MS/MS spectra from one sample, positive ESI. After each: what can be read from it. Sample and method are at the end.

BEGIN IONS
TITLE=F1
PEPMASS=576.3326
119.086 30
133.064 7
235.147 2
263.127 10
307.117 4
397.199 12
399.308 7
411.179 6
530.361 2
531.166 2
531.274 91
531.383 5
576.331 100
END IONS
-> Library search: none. Formula candidates: C35H46NO6+, score 0.25; C28H51NO9P+, score 0.13. Neutral losses: C2H7N to 531.274. Fragments with one fitting formula: 119.086 C9H11+. tR 2.3 min.

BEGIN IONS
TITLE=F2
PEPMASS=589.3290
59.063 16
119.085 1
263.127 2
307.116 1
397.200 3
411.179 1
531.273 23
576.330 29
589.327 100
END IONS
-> Tentative composition C35H45N2O6+. This ion alone may not settle the call. tR 2.3 min.

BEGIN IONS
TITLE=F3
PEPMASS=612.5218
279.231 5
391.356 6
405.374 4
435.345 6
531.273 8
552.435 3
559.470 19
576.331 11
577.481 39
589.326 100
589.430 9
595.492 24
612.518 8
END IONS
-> Likely formula C36H66O6 ([M+NH4]+, ion C36H70NO6+). Much of the strong signal is not assigned to this ion. tR 2.3 min.

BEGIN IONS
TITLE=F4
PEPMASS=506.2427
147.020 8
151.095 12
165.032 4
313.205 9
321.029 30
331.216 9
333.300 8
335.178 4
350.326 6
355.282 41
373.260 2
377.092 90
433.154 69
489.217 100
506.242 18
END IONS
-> Likely formula C23H38O7P2 ([M+NH4]+, ion C23H42NO7P2+). (p = 0.79). tR 2.3 min.
Candidates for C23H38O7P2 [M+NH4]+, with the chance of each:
  0.18 CC(C)(C)c1cc(C(C)(C)C)c(OP2OCC3(CO2)COP(=O)(O)OC3)c(C(C)(C)C)c1 (in silico)
  0.82 none of these
Fragment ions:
  147.020 C5H8O3P+
  151.095 C6H15O4+
  165.032 C5H10O4P+
  321.029 C11H15O7P2+
  355.282 C21H39O4+
  377.092 C15H23O7P2+
  433.154 C19H31O7P2+ (C4H11N lost)
  489.217 C23H39O7P2+ (NH3 lost)
  506.242 C23H42NO7P2+ (precursor)

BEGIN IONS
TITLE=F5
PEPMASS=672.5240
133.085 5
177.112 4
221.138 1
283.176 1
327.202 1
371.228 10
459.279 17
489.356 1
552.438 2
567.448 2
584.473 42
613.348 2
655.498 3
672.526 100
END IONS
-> Tentative composition C34H74NO11+. A better scan would help confirm this. tR 2.4 min.

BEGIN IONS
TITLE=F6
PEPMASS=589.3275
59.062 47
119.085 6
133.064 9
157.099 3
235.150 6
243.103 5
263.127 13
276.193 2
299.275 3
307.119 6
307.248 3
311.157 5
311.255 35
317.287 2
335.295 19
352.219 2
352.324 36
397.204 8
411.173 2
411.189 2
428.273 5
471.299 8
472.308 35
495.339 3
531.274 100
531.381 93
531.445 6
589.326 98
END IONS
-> Tentative composition C35H45N2O6+. This ion alone may not settle the call. tR 2.4 min.

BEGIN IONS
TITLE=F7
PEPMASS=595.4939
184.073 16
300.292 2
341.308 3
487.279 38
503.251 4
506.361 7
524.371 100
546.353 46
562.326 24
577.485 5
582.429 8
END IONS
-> Tentative composition C36H67O6+. This ion alone may not settle the call. Much of the strong signal is not assigned to this ion. tR 2.5 min.

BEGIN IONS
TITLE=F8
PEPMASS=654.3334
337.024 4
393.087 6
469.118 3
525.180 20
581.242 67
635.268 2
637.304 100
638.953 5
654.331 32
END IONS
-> Tentatively CC(C)(C)c1ccc(OP2(=O)OCC3(CO2)COP(=O)(Oc2ccc(C(C)(C)C)cc2C(C)(C)C)OC3)c(C(C)(C)C)c1 (C33H50O8P2, [M+NH4]+). (p = 0.63). tR 2.6 min.
Candidates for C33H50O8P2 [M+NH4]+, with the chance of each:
  0.63 CC(C)(C)c1ccc(OP2(=O)OCC3(CO2)COP(=O)(Oc2ccc(C(C)(C)C)cc2C(C)(C)C)OC3)c(C(C)(C)C)c1
  0.37 none of these
Fragment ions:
  393.087 C15H23O8P2+
  525.180 C25H35O8P2+
  581.242 C29H43O8P2+ (C4H11N lost)
  637.304 C33H51O8P2+ (NH3 lost)
  654.331 C33H54NO8P2+ (precursor)

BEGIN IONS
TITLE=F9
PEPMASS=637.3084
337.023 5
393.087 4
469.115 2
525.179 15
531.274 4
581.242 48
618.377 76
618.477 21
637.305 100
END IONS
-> Tentative composition C33H51O8P2+. This ion alone may not settle the call. tR 2.9 min.

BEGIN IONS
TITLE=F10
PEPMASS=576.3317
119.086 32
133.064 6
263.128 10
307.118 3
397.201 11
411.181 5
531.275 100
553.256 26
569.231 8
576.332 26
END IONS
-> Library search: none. Formula candidates: C28H51NO9P+, score 0.14; C35H46NO6+, score 0.13. Neutral losses: C2H7N to 531.275. Fragments with one fitting formula: 119.086 C9H11+. tR 3.1 min.

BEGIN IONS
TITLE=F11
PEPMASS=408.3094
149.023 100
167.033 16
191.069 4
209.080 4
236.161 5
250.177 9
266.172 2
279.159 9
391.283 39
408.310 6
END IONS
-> Likely formula C24H38O4 ([M+NH4]+, ion C24H42NO4+). Class: Benzene and substituted derivatives. (p = 0.87). tR 3.4 min.
Candidates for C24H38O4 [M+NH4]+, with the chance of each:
  0.30 Bis(2-ethylhexyl) terephthalate, CCCCC(CC)COC(=O)c1ccc(C(=O)OCC(CC)CCCC)cc1
  0.09 bis(2-ethylhexyl) benzene-1,3-dicarboxylate, CCCCC(CC)COC(=O)c1cccc(C(=O)OCC(CC)CCCC)c1
  0.06 dioctyl benzene-1,4-dicarboxylate, CCCCCCCCOC(=O)c1ccc(C(=O)OCCCCCCCC)cc1
  0.04 bis(6-methylheptyl) benzene-1,3-dicarboxylate, CC(C)CCCCCOC(=O)c1cccc(C(=O)OCCCCCC(C)C)c1
  0.04 dioctyl benzene-1,3-dicarboxylate, CCCCCCCCOC(=O)c1cccc(C(=O)OCCCCCCCC)c1
  0.47 none of these
Fragment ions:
  149.023 C8H5O3+
  167.033 C8H7O4+
  209.080 C11H13O4+
  279.159 C16H23O4+
  391.283 C24H39O4+ (NH3 lost)
  408.310 C24H42NO4+ (precursor)

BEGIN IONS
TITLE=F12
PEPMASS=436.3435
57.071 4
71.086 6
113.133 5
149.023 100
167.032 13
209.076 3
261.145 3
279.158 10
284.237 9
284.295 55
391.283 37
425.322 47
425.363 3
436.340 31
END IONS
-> Tentative composition C26H46NO4+. A better scan would help confirm this. (p = 0.81). tR 3.5 min.
Fragment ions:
  71.086 C5H11+
  113.133 C8H17+
  149.023 C8H5O3+
  279.158 C16H23O4+
  284.295 C18H38NO+
  391.283 C24H39O4+ (C2H7N lost)
  436.340 C26H46NO4+ (precursor)

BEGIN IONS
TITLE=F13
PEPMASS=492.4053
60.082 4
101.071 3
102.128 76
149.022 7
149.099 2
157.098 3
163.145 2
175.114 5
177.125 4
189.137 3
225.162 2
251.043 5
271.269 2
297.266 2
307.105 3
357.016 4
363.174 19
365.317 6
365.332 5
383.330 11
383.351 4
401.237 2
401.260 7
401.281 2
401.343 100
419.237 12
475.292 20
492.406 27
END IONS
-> Tentative composition C30H54NO4+. (p = 0.59). tR 3.8 min.
Fragment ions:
  365.317 C27H41+
  383.330 C27H43O+
  383.351 C24H47O3+
  401.343 C27H45O2+ (C3H9NO2 lost)
  492.406 C30H54NO4+ (precursor)

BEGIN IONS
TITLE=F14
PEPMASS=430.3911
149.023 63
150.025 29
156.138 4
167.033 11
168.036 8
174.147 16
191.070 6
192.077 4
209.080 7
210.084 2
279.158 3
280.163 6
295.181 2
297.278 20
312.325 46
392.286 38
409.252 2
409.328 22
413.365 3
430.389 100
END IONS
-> Likely formula C25H51NO4 ([M+H]+, ion C25H52NO4+). tR 4.1 min.

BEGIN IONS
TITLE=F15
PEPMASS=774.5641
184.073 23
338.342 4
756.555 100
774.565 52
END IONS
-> Tentatively the lipid PS O-36:2 (C42H80NO9P, [M+H]+). (p = 0.64). tR 4.4 min.
Fragment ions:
  184.073 C5H15NO4P+
  338.342 C22H44NO+
  756.555 C42H79NO8P+ (H2O lost)
  774.565 C42H81NO9P+ (precursor)

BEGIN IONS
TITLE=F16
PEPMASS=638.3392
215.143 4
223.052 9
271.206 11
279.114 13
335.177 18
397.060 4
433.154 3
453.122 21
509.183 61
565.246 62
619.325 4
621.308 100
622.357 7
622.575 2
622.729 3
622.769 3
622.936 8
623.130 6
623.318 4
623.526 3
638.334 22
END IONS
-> Tentative composition C33H54NO7P2+. (p = 0.59). tR 4.7 min.
Candidates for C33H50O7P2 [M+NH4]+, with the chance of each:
  0.39 CC(C)(C)c1ccc(OP2OCC3(CO2)COP(=O)(Oc2ccc(C(C)(C)C)cc2C(C)(C)C)OC3)c(C(C)(C)C)c1
  0.61 none of these
Fragment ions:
  215.143 C15H19O+
  223.052 C11H12O3P+
  271.206 C19H27O+
  397.060 C17H19O7P2+
  453.122 C21H27O7P2+
  509.183 C25H35O7P2+
  565.246 C29H43O7P2+ (C4H11N lost)
  621.308 C33H51O7P2+ (NH3 lost)
  638.334 C33H54NO7P2+ (precursor)

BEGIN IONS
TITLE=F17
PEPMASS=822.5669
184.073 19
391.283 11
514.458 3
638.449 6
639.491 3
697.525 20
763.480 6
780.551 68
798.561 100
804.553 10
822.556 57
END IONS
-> The ion is C46H81NO9P+. tR 5.2 min.

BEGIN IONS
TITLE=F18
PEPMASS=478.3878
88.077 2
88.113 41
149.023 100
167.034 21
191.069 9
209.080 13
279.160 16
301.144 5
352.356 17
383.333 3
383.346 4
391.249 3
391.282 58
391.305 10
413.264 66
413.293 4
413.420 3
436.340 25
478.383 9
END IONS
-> Tentative composition C29H52NO4+. Possibly formed in the source. (p = 0.86). tR 5.2 min.
Fragment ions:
  88.113 C5H14N+
  149.023 C8H5O3+
  167.034 C8H7O4+
  191.069 C11H11O3+
  209.080 C11H13O4+
  279.160 C16H23O4+
  352.356 C23H46NO+
  391.282 C24H39O4+ (C5H13N lost)
  436.340 C26H46NO4+ (C3H6 lost)

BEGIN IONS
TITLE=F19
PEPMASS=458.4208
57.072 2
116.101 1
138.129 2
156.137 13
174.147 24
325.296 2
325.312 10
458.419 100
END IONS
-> Tentative composition C27H56NO4+. A better scan would help confirm this. tR 5.3 min.

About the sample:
Organism or sample type: Homo sapiens
Material: plasma
Data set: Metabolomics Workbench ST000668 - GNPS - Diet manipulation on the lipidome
